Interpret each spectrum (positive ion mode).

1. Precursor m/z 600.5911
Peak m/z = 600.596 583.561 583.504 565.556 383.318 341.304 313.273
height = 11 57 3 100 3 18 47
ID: Ion formula probably C37H78NO4+. This ion alone may not settle the call. Confidence 0.68. Retention time: 8.8 min.
Peak formulas, by exact mass: 313.273 = C19H37O3+ | 565.556 = C37H73O3+ (H2O + NH3 lost) | 600.596 = C37H78NO4+ (precursor)

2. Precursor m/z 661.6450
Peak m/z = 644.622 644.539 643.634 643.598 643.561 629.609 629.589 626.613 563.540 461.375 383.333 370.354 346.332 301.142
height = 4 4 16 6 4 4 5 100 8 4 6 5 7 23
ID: Reads as inorganic or metal-containing ion. Confidence 0.80. Retention time: 9.1 min.

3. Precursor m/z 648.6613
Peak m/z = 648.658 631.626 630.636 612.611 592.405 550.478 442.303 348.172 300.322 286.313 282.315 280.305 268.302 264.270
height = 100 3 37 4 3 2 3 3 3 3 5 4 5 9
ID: Ion formula probably C43H86NO2+. This scan alone may not settle the call. Retention time: 9.1 min.

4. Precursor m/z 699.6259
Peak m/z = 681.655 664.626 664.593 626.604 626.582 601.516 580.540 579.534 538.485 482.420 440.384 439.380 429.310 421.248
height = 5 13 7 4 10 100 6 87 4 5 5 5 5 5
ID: Formula candidates: C41H83N2O6+, score 0.32. Retention time: 9.3 min.

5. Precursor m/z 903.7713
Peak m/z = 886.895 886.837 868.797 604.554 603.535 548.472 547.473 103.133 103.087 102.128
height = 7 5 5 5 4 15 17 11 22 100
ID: Small ions: 103.087 C4H11N2O+, 102.128 C6H16N+. Retention time: 9.9 min.

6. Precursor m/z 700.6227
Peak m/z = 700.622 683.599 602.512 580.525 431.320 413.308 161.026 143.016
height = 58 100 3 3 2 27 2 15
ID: [M+NH4]+ of C42H82O4S; a weak lead is octadecyl 3-(3-octadecoxy-3-oxopropyl)sulfanylpropanoate, CCCCCCCCCCCCCCCCCCOC(=O)CCSCCC(=O)OCCCCCCCCCCCCCCCCCC or something close to it. Confidence 0.52. Retention time: 10.0 min.
Structure candidates for C42H82O4S [M+NH4]+, most likely first: octadecyl 3-(3-octadecoxy-3-oxopropyl)sulfanylpropanoate, CCCCCCCCCCCCCCCCCCOC(=O)CCSCCC(=O)OCCCCCCCCCCCCCCCCCC 0.52 | CC(C)CCCCCCCCCCCCCCCOC(=O)CCSCCC(=O)OCCCCCCCCCCCCCCCC(C)C 0.11 | none of these 0.37
Peak formulas, by exact mass: 143.016 = C6H7O2S+ | 683.599 = C42H83O4S+ (NH3 lost) | 700.622 = C42H86NO4S+ (precursor)

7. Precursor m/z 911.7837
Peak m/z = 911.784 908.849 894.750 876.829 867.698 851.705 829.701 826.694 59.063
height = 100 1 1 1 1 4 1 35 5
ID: Ion formula probably C57H103N2O6+. This ion alone may not settle the call. Retention time: 10.1 min.

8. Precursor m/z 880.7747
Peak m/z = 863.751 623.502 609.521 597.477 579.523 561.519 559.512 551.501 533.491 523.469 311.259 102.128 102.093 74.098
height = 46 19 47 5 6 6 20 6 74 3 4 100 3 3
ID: Ion formula probably C57H102NO5+. This ion alone may not settle the call. Confidence 0.64. Retention time: 10.3 min.
Peak formulas, by exact mass: 102.128 = C6H16N+ | 533.491 = C35H65O3+ | 551.501 = C35H67O4+ | 559.512 = C40H65N+• | 609.521 = C41H69O3+ | 623.502 = C41H67O4+ | 863.751 = C57H99O5+ (NH3 lost)

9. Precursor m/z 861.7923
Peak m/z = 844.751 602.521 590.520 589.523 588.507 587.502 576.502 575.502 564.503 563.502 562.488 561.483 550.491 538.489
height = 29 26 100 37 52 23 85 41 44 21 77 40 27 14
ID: Ion formula probably C55H105O6+. Retention time: 10.3 min.

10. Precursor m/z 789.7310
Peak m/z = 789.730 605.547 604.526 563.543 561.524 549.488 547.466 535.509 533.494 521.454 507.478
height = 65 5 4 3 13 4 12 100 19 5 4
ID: Ion formula probably C51H97O5+. This ion alone may not settle the call. Confidence 0.77. Retention time: 10.5 min.
Peak formulas, by exact mass: 507.478 = C33H63O3+ | 521.454 = C33H61O4+ | 533.494 = C35H65O3+ | 535.509 = C35H67O3+ | 549.488 = C35H65O4+ | 561.524 = C37H69O3+ | 605.547 = C39H73O4+ | 789.730 = C51H97O5+ (precursor)

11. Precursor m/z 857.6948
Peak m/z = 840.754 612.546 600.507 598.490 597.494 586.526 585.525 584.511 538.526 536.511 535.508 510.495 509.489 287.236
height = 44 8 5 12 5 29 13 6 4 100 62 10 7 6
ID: Ion formula probably C52H98KO6+. This ion alone may not settle the call. Retention time: 10.5 min.

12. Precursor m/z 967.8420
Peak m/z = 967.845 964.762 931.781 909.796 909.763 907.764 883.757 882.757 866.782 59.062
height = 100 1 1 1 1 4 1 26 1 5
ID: Ion formula probably C61H111N2O6+. This ion alone may not settle the call. Retention time: 10.6 min.

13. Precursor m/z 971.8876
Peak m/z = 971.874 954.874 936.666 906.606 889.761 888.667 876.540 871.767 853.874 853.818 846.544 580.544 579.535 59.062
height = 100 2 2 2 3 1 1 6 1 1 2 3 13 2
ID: Ion formula probably C62H116NO6+. What was isolated is the M+1 isotope of that ion. Confidence 0.56. Retention time: 10.9 min.

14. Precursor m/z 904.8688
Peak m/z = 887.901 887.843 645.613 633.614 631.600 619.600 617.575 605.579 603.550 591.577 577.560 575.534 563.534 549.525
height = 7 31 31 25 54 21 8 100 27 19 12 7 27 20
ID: Composition C58H114NO5+; not identified further. Retention time: 11.3 min.

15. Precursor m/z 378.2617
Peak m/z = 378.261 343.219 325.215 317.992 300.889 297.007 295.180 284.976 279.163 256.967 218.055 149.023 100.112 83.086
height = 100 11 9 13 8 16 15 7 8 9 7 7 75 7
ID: Small ions: 100.112 C6H14N+. Retention time: 12.0 min.

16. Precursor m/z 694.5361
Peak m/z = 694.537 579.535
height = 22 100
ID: Composition C37H77NO8P+; not identified further. Retention time: 12.0 min.

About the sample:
Organism or sample type: Mus musculus
Material: macrophages
Genotype: wild type
Method: QTOF positive mode
Treatment: adipocyte conditioned medium, BSA
Study: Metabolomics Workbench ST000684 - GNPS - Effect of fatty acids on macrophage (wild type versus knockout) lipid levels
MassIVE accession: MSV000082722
